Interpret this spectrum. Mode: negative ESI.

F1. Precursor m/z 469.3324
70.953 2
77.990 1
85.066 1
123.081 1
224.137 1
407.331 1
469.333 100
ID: Composition C30H45O4-; not identified further. Energy setting: 27.5.

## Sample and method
Study organism: Schisandra chinensis
Acquired on: Q Exactive
Title: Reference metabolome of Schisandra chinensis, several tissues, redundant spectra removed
